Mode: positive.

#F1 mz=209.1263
#1 55.0185 <4> = C3H3O+ loss of C6H15N2NaO
#2 59.0496 <3> = C3H7O+ loss of C6H11N2NaO
#3 77.0599 <3> = C3H9O2+ loss of C6H9N2Na
#4 84.9599 <5>
#5 87.0443 <16> = C4H7O2+ loss of C5H11N2Na
#6 89.0599 <6>
#7 93.0702 <2> = C7H9+ loss of C2H9N2NaO2
#8 95.0495 <2> = C6H7O+ loss of C3H11N2NaO
#9 99.0441 <2> = C5H7O2+ loss of C4H11N2Na
#10 103.0391 <13>
#11 103.0756 <3> = C5H11O2+ loss of C4H7N2Na
#12 109.0651 <2> = C7H9O+ loss of C2H9N2NaO
#13 121.0650 <3> = C8H9O+ loss of CH9N2NaO
#14 123.0808 <2> = C8H11O+ loss of CH7N2NaO
#15 149.0602 <4>
#16 151.1116 <3>
#17 163.0967 <4>
#18 177.0552 <5>
#19 187.0282 <6>
#20 191.0702 <2>
#21 205.0383 <3>
#22 209.1264 <100> = C9H18N2NaO2+ precursor
Annotation: Tentatively N-(5-acetamidopentyl)acetamide, CC(=O)NCCCCCNC(C)=O (C9H18N2O2, [M+Na]+). Class: Carboxylic acids and derivatives. This ion alone may not settle the call. Observed at 38 s.

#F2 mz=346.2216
#1 62.0605 <4>
#2 72.0810 <3>
#3 81.0701 <7> = C6H9+
#4 84.0805 <2>
#5 102.0915 <100> = C5H12NO+
#6 103.0948 <2>
#7 105.0701 <32> = C8H9+
#8 122.0965 <44> = C8H12N+
#9 123.1169 <16> = C9H15+
#10 128.1075 <2>
#11 145.0496 <3>
#12 186.1120 <4>
#13 215.0591 <4>
#14 233.0701 <7>
#15 246.1333 <4> = C11H20NO5+ loss of C6H12O
#16 346.2230 <68> = C17H32NO6+ precursor
Annotation: C17H32NO6+; most likely C17H31NO6 as [M+H]+. No structure assigned. A better scan would help confirm this. Observed at 40 s.
Possible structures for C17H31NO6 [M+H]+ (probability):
  CC1(C)CC(OC(=O)CCC(=O)OCCO)CC(C)(C)N1CCO (in silico): 0.11
  CC1(C)CC(OCCOC(=O)CCC(=O)O)CC(C)(C)N1CCO (in silico): 0.04
  not listed: 0.85

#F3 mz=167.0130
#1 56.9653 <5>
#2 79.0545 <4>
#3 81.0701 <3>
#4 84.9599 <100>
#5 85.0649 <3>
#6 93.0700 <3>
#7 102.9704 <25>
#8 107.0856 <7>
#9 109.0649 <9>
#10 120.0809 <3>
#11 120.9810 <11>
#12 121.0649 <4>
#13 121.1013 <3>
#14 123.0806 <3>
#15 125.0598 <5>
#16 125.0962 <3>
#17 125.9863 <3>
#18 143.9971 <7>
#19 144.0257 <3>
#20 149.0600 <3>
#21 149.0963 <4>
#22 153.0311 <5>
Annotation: Likely inorganic or metal-containing ion. Observed at 45 s.

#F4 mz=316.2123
#1 57.0704 <3>
#2 81.0702 <2>
#3 84.0810 <5> = C5H10N+
#4 85.0651 <7> = C5H9O+
#5 87.0443 <5> = C4H7O2+
#6 99.0439 <5> = C5H7O2+
#7 102.0915 <7> = C5H12NO+
#8 105.0700 <2>
#9 115.0388 <6> = C5H7O3+
#10 116.1071 <2>
#11 122.0970 <5> = C8H12N+ loss of C8H18O5
#12 123.1169 <6> = C9H15+ loss of C7H15NO5
#13 144.0652 <2>
#14 159.0656 <21> = C7H11O4+ loss of C9H19NO
#15 176.0921 <21> = C7H14NO4+ loss of C9H16O
#16 216.1236 <91> = C10H18NO4+ loss of C6H12O
#17 217.1275 <4>
#18 316.2121 <100> = C16H30NO5+ precursor
Annotation: Tentatively COC(=O)CCC(=O)OCCN1C(C)(C)CC(O)CC1(C)C (C16H29NO5, [M+H]+). Observed at 45 s.
Possible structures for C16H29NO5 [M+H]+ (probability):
  COC(=O)CCC(=O)OCCN1C(C)(C)CC(O)CC1(C)C: 0.65
  C=C(CC(=O)OC)OOCCN1C(C)(C)CC(O)CC1(C)C: 0.06
  COC(=O)CCC(=O)OCCN1C(C)(C)CCC(O)C1(C)C: 0.03
  not listed: 0.26

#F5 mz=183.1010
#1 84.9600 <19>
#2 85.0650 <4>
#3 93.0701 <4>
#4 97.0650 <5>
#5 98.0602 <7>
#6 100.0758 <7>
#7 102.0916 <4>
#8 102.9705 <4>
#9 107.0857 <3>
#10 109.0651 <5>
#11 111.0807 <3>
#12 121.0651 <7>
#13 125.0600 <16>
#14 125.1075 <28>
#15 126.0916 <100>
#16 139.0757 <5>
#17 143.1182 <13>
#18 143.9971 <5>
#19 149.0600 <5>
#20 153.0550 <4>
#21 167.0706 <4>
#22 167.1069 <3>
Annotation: Composition C10H15O3+; not identified further. A better scan would help confirm this. Much of the strong signal is not assigned to this ion. Observed at 45 s.

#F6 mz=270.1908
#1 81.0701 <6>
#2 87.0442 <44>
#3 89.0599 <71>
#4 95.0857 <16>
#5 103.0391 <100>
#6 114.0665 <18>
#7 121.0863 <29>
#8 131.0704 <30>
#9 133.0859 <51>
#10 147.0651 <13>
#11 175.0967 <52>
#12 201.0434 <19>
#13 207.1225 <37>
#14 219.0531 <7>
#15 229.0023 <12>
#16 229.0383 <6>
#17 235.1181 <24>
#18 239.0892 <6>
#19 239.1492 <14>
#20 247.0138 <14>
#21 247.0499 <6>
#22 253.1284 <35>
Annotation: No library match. No confident formula. Mass differences fit CH5N to 239.1492. Low-mass fragments fit 81.0701 C6H9+. Observed at 47 s.

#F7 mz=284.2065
#1 89.0598 <69> = C4H9O2+ loss of C8H21NO4
#2 105.0699 <3>
#3 107.0702 <2>
#4 133.0860 <62> = C6H13O3+ loss of C6H17NO3
#5 151.0966 <5> = C6H15O4+ loss of C6H15NO2
#6 177.1123 <9>
#7 195.1227 <4> = C8H19O5+ loss of C4H11NO
#8 239.1491 <100> = C10H23O6+ loss of C2H7N
#9 240.1524 <4>
#10 266.1386 <6>
Annotation: Tentatively 3,6,9,12,15-Pentaoxaheptadecan-1-ol, CCOCCOCCOCCOCCOCCO (C12H26O6, [M+NH4]+). Class: Organooxygen compounds. Observed at 48 s.
Possible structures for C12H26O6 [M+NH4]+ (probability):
  3,6,9,12,15-Pentaoxaheptadecan-1-ol, CCOCCOCCOCCOCCOCCO: 0.55
  not listed: 0.45

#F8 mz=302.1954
#1 62.0605 <7> = C2H8NO+
#2 81.0702 <6> = C6H9+
#3 84.0810 <3>
#4 102.0915 <100> = C5H12NO+
#5 103.0944 <2>
#6 123.1169 <28> = C9H15+ loss of C6H13NO5
#7 128.1069 <4>
#8 302.1959 <59> = C15H28NO5+ precursor
Annotation: Tentatively CC1(C)CC(OC(=O)CCC(=O)O)CC(C)(C)N1CCO (C15H27NO5, [M+H]+). Observed at 48 s.
Possible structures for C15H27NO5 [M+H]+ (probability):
  CC1(C)CC(OC(=O)CCC(=O)O)CC(C)(C)N1CCO: 0.65
  CC1(C)CC(O)CC(C)(C)N1CCOC(=O)CCC(=O)O: 0.05
  CCON1C(C)(C)CC(OC(=O)CCC(=O)O)CC1(C)C: 0.04
  CC(O)N1C(C)(C)CC(OC(=O)CCC(=O)O)CC1(C)C: 0.03
  not listed: 0.23

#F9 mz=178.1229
#1 55.0184 <2>
#2 56.9654 <2>
#3 58.0657 <18> = C3H8N+ loss of C8H8O
#4 59.0735 <2>
#5 81.0701 <3> = C6H9+ loss of C5H7NO
#6 91.0544 <12> = C7H7+ loss of C4H9NO
#7 95.0856 <2> = C7H11+ loss of C4H5NO
#8 97.0649 <39> = C6H9O+ loss of C5H7N
#9 98.0684 <4>
#10 113.9640 <2>
#11 118.0464 <4>
#12 119.0493 <49> = C8H7O+ loss of C3H9N
#13 123.0805 <4> = C8H11O+ loss of C3H5N
#14 128.9508 <2>
#15 131.9744 <3>
#16 141.0911 <27>
#17 142.0947 <5>
#18 146.9614 <2>
#19 147.0441 <4>
#20 149.0236 <2>
#21 161.0604 <2>
#22 178.1228 <100> = C11H16NO+ precursor
Annotation: Tentative composition C11H16NO+. Observed at 48 s.

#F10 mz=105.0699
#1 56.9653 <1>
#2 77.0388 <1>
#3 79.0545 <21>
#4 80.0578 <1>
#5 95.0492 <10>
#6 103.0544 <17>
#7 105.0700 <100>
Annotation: Composition C8H9+; not identified further. Possibly formed in the source. Observed at 50 s.

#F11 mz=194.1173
#1 56.9654 <8>
#2 58.0657 <12> = C3H8N+ loss of C8H8O2
#3 89.0599 <14>
#4 93.0701 <5> = C7H9+ loss of C4H7NO2
#5 105.0700 <7> = C8H9+ loss of C3H7NO2
#6 107.0493 <6> = C7H7O+ loss of C4H9NO
#7 107.0854 <6> = C8H11+ loss of C3H5NO2
#8 109.0411 <10>
#9 118.0463 <33>
#10 125.0600 <5> = C7H9O2+ loss of C4H7N
#11 127.0518 <6>
#12 133.1015 <6> = C10H13+ loss of CH3NO2
#13 135.0443 <48> = C8H7O2+ loss of C3H9N
#14 135.0805 <10> = C9H11O+ loss of C2H5NO
#15 149.0599 <7> = C9H9O2+ loss of C2H7N
#16 149.0964 <7> = C10H13O+ loss of CH3NO
#17 153.0548 <6>
#18 161.0602 <5>
#19 165.0555 <8>
#20 170.9736 <6>
#21 177.0548 <6>
#22 194.1178 <100> = C11H16NO2+ precursor
Annotation: C11H16NO2+; most likely C11H15NO2 as [M+H]+. No structure assigned. Observed at 56 s.

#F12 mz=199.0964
#1 74.0968 <56>
#2 93.0701 <29> = C7H9+ loss of C3H6O4
#3 95.0493 <87> = C6H7O+ loss of C4H8O3
#4 99.0443 <29> = C5H7O2+ loss of C5H8O2
#5 107.0857 <22> = C8H11+ loss of C2H4O4
#6 109.0649 <23> = C7H9O+ loss of C3H6O3
#7 111.0806 <24> = C7H11O+ loss of C3H4O3
#8 118.0464 <42>
#9 123.0442 <51> = C7H7O2+ loss of C3H8O2
#10 128.9510 <36>
#11 135.0806 <58> = C9H11O+ loss of CH2O2 + H2O
#12 139.0756 <42> = C8H11O2+ loss of C2H4O2
#13 140.0470 <100> = C7H8O3+•
#14 141.0551 <25> = C7H9O3+ loss of C3H6O
#15 146.9617 <23>
#16 149.0236 <42>
#17 153.0912 <31> = C9H13O2+ loss of CH2O2
#18 155.0706 <30> = C8H11O3+ loss of C2H4O
#19 163.0757 <31> = C10H11O2+ loss of 2 H2O
#20 181.0499 <24>
#21 181.0860 <41> = C10H13O3+ loss of H2O
#22 199.0951 <42> = C10H15O4+ precursor
Annotation: C10H15O4+; most likely C10H14O4 as [M+H]+. No structure assigned. A better scan would help confirm this. Observed at 56 s.

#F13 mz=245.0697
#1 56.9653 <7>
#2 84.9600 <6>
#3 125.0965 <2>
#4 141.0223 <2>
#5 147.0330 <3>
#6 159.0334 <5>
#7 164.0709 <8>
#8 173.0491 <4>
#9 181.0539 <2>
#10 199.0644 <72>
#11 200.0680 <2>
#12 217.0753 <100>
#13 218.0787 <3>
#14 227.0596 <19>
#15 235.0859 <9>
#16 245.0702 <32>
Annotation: Likely metal adduct ion. Observed at 60 s.

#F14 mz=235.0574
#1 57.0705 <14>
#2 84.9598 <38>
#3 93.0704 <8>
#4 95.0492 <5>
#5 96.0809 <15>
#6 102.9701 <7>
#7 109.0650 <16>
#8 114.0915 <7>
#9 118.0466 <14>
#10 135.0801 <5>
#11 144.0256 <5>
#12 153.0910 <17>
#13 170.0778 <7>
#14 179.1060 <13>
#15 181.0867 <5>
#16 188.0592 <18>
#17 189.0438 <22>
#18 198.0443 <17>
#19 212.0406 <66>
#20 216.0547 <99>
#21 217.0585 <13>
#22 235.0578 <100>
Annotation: Tentative composition C10H12NaO5+. A better scan would help confirm this. Much of the strong signal is not assigned to this ion. Observed at 62 s.

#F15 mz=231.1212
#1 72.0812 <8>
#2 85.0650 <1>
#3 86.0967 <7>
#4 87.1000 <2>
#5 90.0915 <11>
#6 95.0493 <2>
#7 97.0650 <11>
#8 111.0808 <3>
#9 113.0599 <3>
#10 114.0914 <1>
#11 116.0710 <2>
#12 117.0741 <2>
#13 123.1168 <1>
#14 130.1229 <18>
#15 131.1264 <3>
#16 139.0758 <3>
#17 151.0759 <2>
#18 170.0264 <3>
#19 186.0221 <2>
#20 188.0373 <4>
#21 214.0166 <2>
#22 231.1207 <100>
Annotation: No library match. No confident formula. Low-mass fragments fit 123.1168 C9H15+, 111.0808 C7H11O+, 97.0650 C6H9O+, 90.0915 C4H12NO+, 86.0967 C5H12N+, 85.0650 C5H9O+, 72.0812 C4H10N+. Often a marker: 86.0967 (leucine or isoleucine immonium); isomers are possible. Observed at 63 s.

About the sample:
Species: Homo sapiens
Acquired on: Q Exactive
Extract: ethanol-water (9:1)
Material: vagina
Method: C18 positive ESI, Q Exactive
Clinical group: healthy
Title: Amerindians UrbanizationGradient
Keywords: feces, urine, skin, urban
Accession: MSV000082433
